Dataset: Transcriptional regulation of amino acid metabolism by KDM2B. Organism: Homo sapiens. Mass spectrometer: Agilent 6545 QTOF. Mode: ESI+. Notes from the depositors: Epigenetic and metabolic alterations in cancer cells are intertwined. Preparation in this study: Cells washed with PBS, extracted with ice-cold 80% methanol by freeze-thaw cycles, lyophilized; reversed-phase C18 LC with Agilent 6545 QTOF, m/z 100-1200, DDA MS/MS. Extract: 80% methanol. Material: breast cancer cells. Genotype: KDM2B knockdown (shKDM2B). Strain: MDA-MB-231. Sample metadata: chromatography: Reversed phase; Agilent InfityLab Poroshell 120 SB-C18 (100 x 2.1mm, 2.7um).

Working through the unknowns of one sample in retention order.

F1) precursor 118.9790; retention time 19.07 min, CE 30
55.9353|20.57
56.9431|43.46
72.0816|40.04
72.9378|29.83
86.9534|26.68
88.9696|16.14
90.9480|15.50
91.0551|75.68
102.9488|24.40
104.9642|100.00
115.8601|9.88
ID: Likely inorganic or metal-containing ion. Estimated probability 0.80.

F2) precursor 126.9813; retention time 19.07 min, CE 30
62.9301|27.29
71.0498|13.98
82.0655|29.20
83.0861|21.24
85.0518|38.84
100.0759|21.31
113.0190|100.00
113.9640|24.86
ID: No confident formula. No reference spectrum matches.

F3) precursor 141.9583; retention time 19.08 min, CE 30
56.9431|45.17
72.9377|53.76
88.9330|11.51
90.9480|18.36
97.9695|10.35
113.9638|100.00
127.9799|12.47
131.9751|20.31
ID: Likely inorganic or metal-containing ion. Estimated probability 0.80.

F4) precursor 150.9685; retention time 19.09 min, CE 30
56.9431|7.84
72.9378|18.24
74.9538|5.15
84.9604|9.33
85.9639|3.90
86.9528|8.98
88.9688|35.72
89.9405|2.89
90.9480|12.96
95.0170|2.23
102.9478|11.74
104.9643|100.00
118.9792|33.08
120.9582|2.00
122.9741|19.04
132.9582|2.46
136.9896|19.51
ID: Likely inorganic or metal-containing ion. Estimated probability 0.80.

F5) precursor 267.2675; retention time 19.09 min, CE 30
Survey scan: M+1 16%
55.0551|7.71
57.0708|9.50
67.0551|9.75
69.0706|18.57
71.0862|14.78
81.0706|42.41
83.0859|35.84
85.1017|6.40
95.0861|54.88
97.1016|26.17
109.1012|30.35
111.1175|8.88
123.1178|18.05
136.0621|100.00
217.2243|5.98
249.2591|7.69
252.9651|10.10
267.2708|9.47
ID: C18H35O+; most likely C18H34O as [M+H]+. No structure assigned. Class: Fatty Acyls. Estimated probability 0.73.
Peak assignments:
  55.0551 C4H7+
  57.0708 C4H9+
  67.0551 C5H7+
  69.0706 C5H9+ (loss of C13H26O)
  71.0862 C5H11+ (loss of C13H24O)
  81.0706 C6H9+ (loss of C12H26O)
  83.0859 C6H11+ (loss of C12H24O)
  85.1017 C6H13+ (loss of C12H22O)
  95.0861 C7H11+ (loss of C11H24O)
  97.1016 C7H13+ (loss of C11H22O)
  109.1012 C8H13+ (loss of C10H22O)
  111.1175 C8H15+ (loss of C10H20O)
  123.1178 C9H15+ (loss of C9H20O)
  249.2591 C18H33+ (loss of H2O)
  267.2708 precursor

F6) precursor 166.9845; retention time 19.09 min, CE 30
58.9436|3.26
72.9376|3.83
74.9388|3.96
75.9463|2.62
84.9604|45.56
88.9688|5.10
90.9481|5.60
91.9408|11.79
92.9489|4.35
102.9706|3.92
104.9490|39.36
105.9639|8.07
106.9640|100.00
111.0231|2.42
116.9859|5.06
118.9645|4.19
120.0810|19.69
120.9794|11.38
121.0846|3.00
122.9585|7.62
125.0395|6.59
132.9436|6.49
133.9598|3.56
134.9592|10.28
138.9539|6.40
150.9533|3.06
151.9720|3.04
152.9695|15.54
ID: Likely inorganic or metal-containing ion. Estimated probability 0.80.

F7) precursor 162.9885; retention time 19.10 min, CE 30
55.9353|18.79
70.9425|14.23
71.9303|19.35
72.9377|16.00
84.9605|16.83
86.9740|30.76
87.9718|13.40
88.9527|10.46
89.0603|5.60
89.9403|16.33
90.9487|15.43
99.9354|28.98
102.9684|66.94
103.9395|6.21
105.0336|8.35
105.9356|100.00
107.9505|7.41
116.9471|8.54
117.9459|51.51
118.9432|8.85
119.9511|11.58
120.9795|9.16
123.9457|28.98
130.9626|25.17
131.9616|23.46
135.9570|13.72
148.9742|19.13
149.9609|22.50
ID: Likely inorganic or metal-containing ion. Estimated probability 0.80.

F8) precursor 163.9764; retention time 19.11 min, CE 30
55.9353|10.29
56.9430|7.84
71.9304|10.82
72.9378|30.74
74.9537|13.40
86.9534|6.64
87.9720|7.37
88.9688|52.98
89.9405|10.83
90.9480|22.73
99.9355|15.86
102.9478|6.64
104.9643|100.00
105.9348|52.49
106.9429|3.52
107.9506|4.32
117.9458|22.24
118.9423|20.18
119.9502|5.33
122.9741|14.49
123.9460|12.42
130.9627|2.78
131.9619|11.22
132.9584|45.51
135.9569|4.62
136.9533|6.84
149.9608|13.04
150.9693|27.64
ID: Likely inorganic or metal-containing ion. Estimated probability 0.80.
